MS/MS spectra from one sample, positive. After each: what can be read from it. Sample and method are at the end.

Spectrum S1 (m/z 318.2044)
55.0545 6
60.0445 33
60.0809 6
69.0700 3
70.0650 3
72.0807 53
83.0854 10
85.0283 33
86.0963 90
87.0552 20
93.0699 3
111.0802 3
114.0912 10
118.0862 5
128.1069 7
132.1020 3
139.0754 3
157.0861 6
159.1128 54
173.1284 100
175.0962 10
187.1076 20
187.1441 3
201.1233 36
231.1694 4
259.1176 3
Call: Low-mass fragments fit 157.0861 C8H13O3+, 128.1069 C7H14NO+, 114.0912 C6H12NO+, 87.0552 C3H7N2O+, 86.0963 C5H12N+, 85.0283 C4H5O2+, 83.0854 C6H11+, 72.0807 C4H10N+, 60.0809 C3H10N+, 60.0445 C2H6NO+, 55.0545 C4H7+. Retention 218 s.

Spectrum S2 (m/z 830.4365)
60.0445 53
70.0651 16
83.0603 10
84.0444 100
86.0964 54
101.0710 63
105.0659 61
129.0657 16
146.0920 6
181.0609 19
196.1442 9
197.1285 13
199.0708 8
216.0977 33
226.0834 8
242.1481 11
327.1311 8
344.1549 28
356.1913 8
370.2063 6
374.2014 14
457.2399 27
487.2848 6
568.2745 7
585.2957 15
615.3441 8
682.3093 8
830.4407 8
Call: Likely formula C34H59N11O13 ([M+H]+, ion C34H60N11O13+). Retention 223 s.
Annotated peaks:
  830.4407 C34H60N11O13+ (precursor)
  682.3093 C23H44N11O13+
  374.2014 C14H32NO10+
  370.2063 C15H32NO9+
  356.1913 C14H30NO9+
  344.1549 C12H26NO10+
  327.1311 C14H15N8O2+
  242.1481 C9H18N6O2+•
  226.0834 C10H8N7+
  216.0977 C8H14N3O4+
  199.0708 C8H11N2O4+
  197.1285 C10H17N2O2+
  196.1442 C10H18N3O+
  181.0609 C8H9N2O3+
  146.0920 C5H12N3O2+
  129.0657 C5H9N2O2+
  105.0659 C3H9N2O2+
  101.0710 C4H9N2O+
  86.0964 C5H12N+
  84.0444 C4H6NO+
  83.0603 C4H7N2+
  70.0651 C4H8N+
  60.0445 C2H6NO+

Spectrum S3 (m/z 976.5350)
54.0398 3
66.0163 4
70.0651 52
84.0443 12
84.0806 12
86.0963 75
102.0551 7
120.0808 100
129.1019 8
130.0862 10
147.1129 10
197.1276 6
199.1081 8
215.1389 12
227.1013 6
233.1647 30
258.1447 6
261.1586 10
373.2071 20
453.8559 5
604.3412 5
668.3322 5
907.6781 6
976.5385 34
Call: Likely formula C46H73N9O14 ([M+H]+, ion C46H74N9O14+). Likely class: Polypeptides. Retention 245 s.
Annotated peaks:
  976.5385 C46H74N9O14+ (precursor)
  258.1447 C11H20N3O4+
  233.1647 C14H21N2O+
  215.1389 C10H19N2O3+
  199.1081 C9H15N2O3+
  197.1276 C10H17N2O2+
  147.1129 C6H15N2O2+
  130.0862 C6H12NO2+
  129.1019 C6H13N2O+
  120.0808 C8H10N+
  102.0551 C4H8NO2+
  86.0963 C5H12N+
  84.0806 C5H10N+
  84.0443 C4H6NO+
  70.0651 C4H8N+

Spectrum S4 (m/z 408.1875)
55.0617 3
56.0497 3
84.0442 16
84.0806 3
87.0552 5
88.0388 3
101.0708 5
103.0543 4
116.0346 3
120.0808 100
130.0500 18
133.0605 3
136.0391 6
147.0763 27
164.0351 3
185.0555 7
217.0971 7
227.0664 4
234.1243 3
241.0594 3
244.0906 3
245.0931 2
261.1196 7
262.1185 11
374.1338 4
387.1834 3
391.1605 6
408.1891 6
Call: Tentatively Phe-Asn-Gln, NC(=O)CCC(NC(=O)C(CC(N)=O)NC(=O)C(N)Cc1ccccc1)C(=O)O or a related isomer (C18H25N5O6, [M+H]+). Likely class: Polypeptides. Retention 76 s.
Structure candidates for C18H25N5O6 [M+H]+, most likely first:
  Phe-Asn-Gln, NC(=O)CCC(NC(=O)C(CC(N)=O)NC(=O)C(N)Cc1ccccc1)C(=O)O, p=65%
  none of these, p=35%
Annotated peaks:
  408.1891 C18H26N5O6+ (precursor)
  391.1605 C18H23N4O6+ (loss of NH3)
  262.1185 C13H16N3O3+
  261.1196 C9H17N4O5+
  217.0971 C12H13N2O2+
  185.0555 C7H9N2O4+
  147.0763 C5H11N2O3+
  136.0391 C7H6NO2+
  130.0500 C5H8NO3+
  120.0808 C8H10N+
  103.0543 C8H7+
  101.0708 C4H9N2O+
  87.0552 C3H7N2O+
  84.0442 C4H6NO+

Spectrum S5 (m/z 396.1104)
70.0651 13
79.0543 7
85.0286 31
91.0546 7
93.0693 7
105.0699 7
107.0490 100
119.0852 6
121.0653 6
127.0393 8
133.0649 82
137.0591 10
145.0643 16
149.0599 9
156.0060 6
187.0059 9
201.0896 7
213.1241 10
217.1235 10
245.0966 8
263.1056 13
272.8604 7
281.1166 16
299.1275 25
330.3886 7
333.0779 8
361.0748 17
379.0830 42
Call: Tentatively Enterolactone 3''-sulfate, O=C1OCC(Cc2cccc(OS(=O)(=O)O)c2)C1Cc1cccc(O)c1 or a related isomer (C18H18O7S, [M+NH4]+). Likely class: Furanoid lignans. Retention 291 s.
Structure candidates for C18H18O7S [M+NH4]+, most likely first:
  Enterolactone 3'-sulfate, O=C1OCC(Cc2cccc(O)c2)C1Cc1cccc(OS(=O)(=O)O)c1, p=18%
  Enterolactone 3''-sulfate, O=C1OCC(Cc2cccc(OS(=O)(=O)O)c2)C1Cc1cccc(O)c1, p=8%
  none of these, p=74%
Annotated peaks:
  379.0830 C18H19O7S+ (loss of NH3)
  361.0748 C18H17O6S+ (loss of H2O + NH3)
  333.0779 C17H17O5S+ (loss of CH5NO2)
  299.1275 C18H19O4+ (loss of H3NO3S)
  187.0059 C7H7O4S+
  149.0599 C9H9O2+
  145.0643 C10H9O+
  137.0591 C8H9O2+
  133.0649 C9H9O+
  127.0393 C6H7O3+
  121.0653 C8H9O+
  119.0852 C9H11+
  107.0490 C7H7O+
  105.0699 C8H9+
  93.0693 C7H9+
  91.0546 C7H7+
  85.0286 C4H5O2+
  79.0543 C6H7+

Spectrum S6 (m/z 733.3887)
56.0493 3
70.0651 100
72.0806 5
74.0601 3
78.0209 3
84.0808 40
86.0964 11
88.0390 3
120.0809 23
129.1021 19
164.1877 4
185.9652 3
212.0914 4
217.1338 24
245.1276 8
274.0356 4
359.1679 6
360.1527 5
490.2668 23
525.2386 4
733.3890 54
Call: Low-mass fragments fit 129.1021 C6H13N2O+, 120.0809 C8H10N+, 86.0964 C5H12N+, 84.0808 C5H10N+, 70.0651 C4H8N+. Retention 243 s.

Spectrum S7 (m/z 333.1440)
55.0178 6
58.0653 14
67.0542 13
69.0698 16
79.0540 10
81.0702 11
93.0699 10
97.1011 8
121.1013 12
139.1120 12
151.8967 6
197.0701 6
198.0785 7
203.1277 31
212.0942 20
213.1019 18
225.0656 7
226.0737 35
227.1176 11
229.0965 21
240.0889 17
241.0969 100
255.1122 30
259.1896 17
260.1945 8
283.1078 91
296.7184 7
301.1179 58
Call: Likely formula C17H20N2O5 ([M+H]+, ion C17H21N2O5+). Retention 285 s.
Annotated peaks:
  301.1179 C16H17N2O4+ (loss of CH4O)
  283.1078 C16H15N2O3+ (loss of CH6O2)
  255.1122 C15H15N2O2+ (loss of C2H6O3)
  241.0969 C14H13N2O2+ (loss of C3H8O3)
  240.0889 C14H12N2O2+•
  229.0965 C13H13N2O2+
  227.1176 C14H15N2O+
  226.0737 C13H10N2O2+•
  213.1019 C13H13N2O+
  212.0942 C13H12N2O+•
  197.0701 C12H9N2O+
  139.1120 C9H15O+
  121.1013 C9H13+
  97.1011 C7H13+
  93.0699 C7H9+
  81.0702 C6H9+
  79.0540 C6H7+
  69.0698 C5H9+
  67.0542 C5H7+
  58.0653 C3H8N+
  55.0178 C3H3O+

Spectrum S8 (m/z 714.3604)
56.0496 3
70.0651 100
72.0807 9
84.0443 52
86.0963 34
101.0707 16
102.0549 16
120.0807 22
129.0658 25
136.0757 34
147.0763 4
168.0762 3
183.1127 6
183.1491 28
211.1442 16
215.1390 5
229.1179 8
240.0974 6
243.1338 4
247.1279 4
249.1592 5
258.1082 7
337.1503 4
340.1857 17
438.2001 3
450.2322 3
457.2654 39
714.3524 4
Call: Low-mass fragments fit 136.0757 C8H10NO+, 129.0658 C5H9N2O2+, 120.0807 C8H10N+, 102.0549 C4H8NO2+, 101.0707 C4H9N2O+, 86.0963 C5H12N+, 84.0443 C4H6NO+, 72.0807 C4H10N+, 70.0651 C4H8N+. Retention 237 s.

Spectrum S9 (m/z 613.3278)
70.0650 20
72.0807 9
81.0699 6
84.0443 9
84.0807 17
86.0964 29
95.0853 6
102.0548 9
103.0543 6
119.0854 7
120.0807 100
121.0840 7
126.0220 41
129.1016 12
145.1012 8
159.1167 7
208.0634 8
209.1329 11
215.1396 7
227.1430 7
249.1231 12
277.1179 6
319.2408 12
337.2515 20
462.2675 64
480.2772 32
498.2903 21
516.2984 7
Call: Low-mass fragments fit 159.1167 C12H15+, 145.1012 C11H13+, 120.0807 C8H10N+, 119.0854 C9H11+, 103.0543 C8H7+, 102.0548 C4H8NO2+, 95.0853 C7H11+, 86.0964 C5H12N+, 84.0807 C5H10N+, 84.0443 C4H6NO+, 81.0699 C6H9+, 72.0807 C4H10N+, 70.0650 C4H8N+. Retention 264 s.

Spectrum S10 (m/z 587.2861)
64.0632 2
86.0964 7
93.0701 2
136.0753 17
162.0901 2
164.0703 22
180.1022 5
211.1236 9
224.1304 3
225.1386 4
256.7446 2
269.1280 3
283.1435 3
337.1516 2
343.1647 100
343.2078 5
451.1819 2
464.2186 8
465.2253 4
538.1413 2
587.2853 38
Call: [M+H]+ of C33H38N4O6; best candidate, uncertain: Phycourobilin, C=CC1=C(C)C(CC2=NC(=Cc3[nH]c(CC4NC(=O)C(C)=C4C=C)c(C)c3CCC(=O)O)C(CCC(=O)O)=C2C)NC1=O. Retention 287 s.
Structure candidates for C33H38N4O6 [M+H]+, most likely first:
  Phycourobilin, C=CC1=C(C)C(CC2=NC(=Cc3[nH]c(CC4NC(=O)C(C)=C4C=C)c(C)c3CCC(=O)O)C(CCC(=O)O)=C2C)NC1=O, p=60%
  none of these, p=40%
Annotated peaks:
  587.2853 C33H39N4O6+ (precursor)
  464.2186 C26H30N3O5+
  343.1647 C19H23N2O4+
  225.1386 C15H17N2+
  211.1236 C14H15N2+
  180.1022 C10H14NO2+
  164.0703 C9H10NO2+
  136.0753 C8H10NO+
  86.0964 C5H12N+

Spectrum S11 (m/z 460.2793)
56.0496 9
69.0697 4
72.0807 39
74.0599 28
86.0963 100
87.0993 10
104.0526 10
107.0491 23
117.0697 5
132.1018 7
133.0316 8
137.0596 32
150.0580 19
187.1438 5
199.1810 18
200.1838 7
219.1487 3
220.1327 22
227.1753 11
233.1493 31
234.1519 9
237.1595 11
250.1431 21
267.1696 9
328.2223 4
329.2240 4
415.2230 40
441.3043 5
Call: Low-mass fragments fit 137.0596 C8H9O2+, 132.1018 C6H14NO2+, 107.0491 C7H7O+, 86.0963 C5H12N+, 74.0599 C3H8NO+, 72.0807 C4H10N+, 56.0496 C3H6N+. Retention 268 s.

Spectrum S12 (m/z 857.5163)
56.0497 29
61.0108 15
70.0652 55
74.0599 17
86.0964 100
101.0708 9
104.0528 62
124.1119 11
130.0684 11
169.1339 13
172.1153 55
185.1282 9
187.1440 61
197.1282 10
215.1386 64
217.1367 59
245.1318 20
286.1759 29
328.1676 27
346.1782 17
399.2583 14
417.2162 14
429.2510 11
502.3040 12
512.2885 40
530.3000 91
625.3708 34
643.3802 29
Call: Ion formula probably C40H73N8O10S+. Retention 302 s.
Annotated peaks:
  643.3802 C25H55N8O9S+
  286.1759 C13H24N3O4+
  217.1367 C10H21N2OS+
  215.1386 C10H19N2O3+
  187.1440 C9H19N2O2+
  185.1282 C9H17N2O2+
  172.1153 C9H18NS+
  169.1339 C9H17N2O+
  130.0684 C6H12NS+
  124.1119 C8H14N+
  104.0528 C4H10NS+
  101.0708 C4H9N2O+
  86.0964 C5H12N+
  74.0599 C3H8NO+
  70.0652 C4H8N+
  61.0108 C2H5S+
  56.0497 C3H6N+

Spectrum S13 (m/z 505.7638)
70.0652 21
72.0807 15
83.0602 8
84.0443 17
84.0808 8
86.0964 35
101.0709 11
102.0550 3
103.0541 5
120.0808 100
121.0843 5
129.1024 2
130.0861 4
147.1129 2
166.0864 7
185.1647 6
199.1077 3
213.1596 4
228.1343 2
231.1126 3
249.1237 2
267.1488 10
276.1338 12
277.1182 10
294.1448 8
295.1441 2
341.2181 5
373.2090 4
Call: Low-mass fragments fit 166.0864 C9H12NO2+, 120.0808 C8H10N+, 101.0709 C4H9N2O+, 86.0964 C5H12N+, 84.0808 C5H10N+, 84.0443 C4H6NO+, 83.0602 C4H7N2+, 72.0807 C4H10N+, 70.0652 C4H8N+. Retention 247 s.

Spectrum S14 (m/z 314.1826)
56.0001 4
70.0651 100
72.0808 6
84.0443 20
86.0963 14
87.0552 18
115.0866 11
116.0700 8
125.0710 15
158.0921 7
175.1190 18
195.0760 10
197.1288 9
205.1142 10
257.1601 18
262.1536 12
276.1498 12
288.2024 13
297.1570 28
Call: Ion formula probably C13H24N5O4+. Retention 169 s.
Annotated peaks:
  257.1601 C11H21N4O3+ (loss of C2H3NO)
  197.1288 C10H17N2O2+
  195.0760 C9H11N2O3+
  175.1190 C6H15N4O2+
  158.0921 C6H12N3O2+
  125.0710 C6H9N2O+
  116.0700 C5H10NO2+
  115.0866 C5H11N2O+
  87.0552 C3H7N2O+
  86.0963 C5H12N+
  84.0443 C4H6NO+
  72.0808 C4H10N+
  70.0651 C4H8N+

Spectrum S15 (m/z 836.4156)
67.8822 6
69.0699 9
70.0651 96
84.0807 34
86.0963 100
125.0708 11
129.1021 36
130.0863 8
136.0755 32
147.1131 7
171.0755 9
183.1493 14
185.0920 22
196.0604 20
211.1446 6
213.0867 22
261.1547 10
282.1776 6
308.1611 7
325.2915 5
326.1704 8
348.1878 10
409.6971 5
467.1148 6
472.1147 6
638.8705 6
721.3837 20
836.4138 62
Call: Likely formula C37H57N9O13 ([M+H]+, ion C37H58N9O13+). Likely class: Polypeptides. Retention 191 s.
Structure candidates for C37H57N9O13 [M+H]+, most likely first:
  CCC(C)C(NC(=O)C1CCCN1C(=O)C(N)CC(=O)O)C(=O)NC(Cc1ccc(O)cc1)C(=O)NC(CO)C(=O)NC(CC(N)=O)C(=O)NC(CCCCN)C(=O)O (in silico), p=10%
  none of these, p=90%
Annotated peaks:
  836.4138 C37H58N9O13+ (precursor)
  467.1148 C17H19N6O10+
  326.1704 C15H24N3O5+
  261.1547 C10H21N4O4+
  213.0867 C9H13N2O4+
  211.1446 C11H19N2O2+
  196.0604 C9H10NO4+
  185.0920 C8H13N2O3+
  183.1493 C10H19N2O+
  171.0755 C7H11N2O3+
  147.1131 C6H15N2O2+
  136.0755 C8H10NO+
  130.0863 C6H12NO2+
  129.1021 C6H13N2O+
  125.0708 C6H9N2O+
  86.0963 C5H12N+
  84.0807 C5H10N+
  70.0651 C4H8N+
  69.0699 C5H9+

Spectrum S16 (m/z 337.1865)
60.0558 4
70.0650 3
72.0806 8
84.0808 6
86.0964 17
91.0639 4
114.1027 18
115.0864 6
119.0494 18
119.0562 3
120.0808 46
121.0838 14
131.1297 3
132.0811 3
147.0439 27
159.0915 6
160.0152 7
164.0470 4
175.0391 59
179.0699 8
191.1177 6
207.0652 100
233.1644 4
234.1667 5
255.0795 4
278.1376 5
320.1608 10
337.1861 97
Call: [M+H]+ of C16H24N4O4; probably Sinapoylagmatine, COc1cc(C=CC(=O)NCCCCN=C(N)N)cc(OC)c1O or a near isomer. Likely class: Cinnamic acids and derivatives. Retention 227 s.
Structure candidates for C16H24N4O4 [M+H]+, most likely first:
  Sinapoylagmatine, COc1cc(C=CC(=O)NCCCCN=C(N)N)cc(OC)c1O, p=35%
  none of these, p=65%
Annotated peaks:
  337.1861 C16H25N4O4+ (precursor)
  320.1608 C16H22N3O4+ (loss of NH3)
  207.0652 C11H11O4+
  191.1177 C11H15N2O+
  179.0699 C10H11O3+
  175.0391 C10H7O3+
  159.0915 C10H11N2+
  147.0439 C9H7O2+
  120.0808 C8H10N+
  119.0494 C8H7O+
  115.0864 C5H11N2O+
  114.1027 C5H12N3+
  86.0964 C5H12N+
  84.0808 C5H10N+
  72.0806 C4H10N+

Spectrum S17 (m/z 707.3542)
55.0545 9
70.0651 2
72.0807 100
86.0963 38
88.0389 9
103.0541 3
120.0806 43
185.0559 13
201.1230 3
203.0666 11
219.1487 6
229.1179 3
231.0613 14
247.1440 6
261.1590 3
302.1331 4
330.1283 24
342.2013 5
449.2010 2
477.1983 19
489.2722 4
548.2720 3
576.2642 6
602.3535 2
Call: Low-mass fragments fit 120.0806 C8H10N+, 88.0389 C3H6NO2+, 86.0963 C5H12N+, 72.0807 C4H10N+, 55.0545 C4H7+. Retention 284 s.

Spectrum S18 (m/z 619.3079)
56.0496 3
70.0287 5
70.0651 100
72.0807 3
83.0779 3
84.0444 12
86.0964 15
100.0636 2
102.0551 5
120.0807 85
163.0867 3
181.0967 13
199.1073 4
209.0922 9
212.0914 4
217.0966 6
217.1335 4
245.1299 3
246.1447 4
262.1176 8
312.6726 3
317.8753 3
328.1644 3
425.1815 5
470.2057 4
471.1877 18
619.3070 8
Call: Likely formula C29H42N6O9 ([M+H]+, ion C29H43N6O9+). Likely class: Polypeptides. Retention 261 s.
Annotated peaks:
  619.3070 C29H43N6O9+ (precursor)
  471.1877 C23H27N4O7+
  262.1176 C13H16N3O3+
  246.1447 C10H20N3O4+
  217.1335 C13H17N2O+
  217.0966 C12H13N2O2+
  209.0922 C10H13N2O3+
  199.1073 C9H15N2O3+
  181.0967 C9H13N2O2+
  120.0807 C8H10N+
  102.0551 C4H8NO2+
  86.0964 C5H12N+
  84.0444 C4H6NO+
  70.0651 C4H8N+
  70.0287 C3H4NO+

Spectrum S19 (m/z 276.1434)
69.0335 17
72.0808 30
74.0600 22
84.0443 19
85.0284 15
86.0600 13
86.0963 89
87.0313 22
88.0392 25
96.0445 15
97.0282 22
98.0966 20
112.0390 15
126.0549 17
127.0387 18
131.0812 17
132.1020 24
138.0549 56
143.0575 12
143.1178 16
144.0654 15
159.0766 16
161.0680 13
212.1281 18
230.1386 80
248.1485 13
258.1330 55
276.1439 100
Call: Ion formula probably C12H22NO6+. This scan alone may not settle the call. Retention 66 s.
Annotated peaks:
  276.1439 C12H22NO6+ (precursor)
  258.1330 C12H20NO5+ (loss of H2O)
  248.1485 C11H22NO5+ (loss of CO)
  230.1386 C11H20NO4+ (loss of CH2O2)
  212.1281 C11H18NO3+ (loss of CH2O2 + H2O)
  144.0654 C6H10NO3+
  138.0549 C7H8NO2+
  132.1020 C6H14NO2+
  127.0387 C6H7O3+
  126.0549 C6H8NO2+
  112.0390 C5H6NO2+
  98.0966 C6H12N+
  97.0282 C5H5O2+
  96.0445 C5H6NO+
  88.0392 C3H6NO2+
  86.0963 C5H12N+
  86.0600 C4H8NO+
  85.0284 C4H5O2+
  84.0443 C4H6NO+
  74.0600 C3H8NO+
  72.0808 C4H10N+
  69.0335 C4H5O+

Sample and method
Organism: Mus musculus
Acquired on: Q Exactive
Sample: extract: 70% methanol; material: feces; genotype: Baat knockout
Title: BAAT knockout mouse metabolome
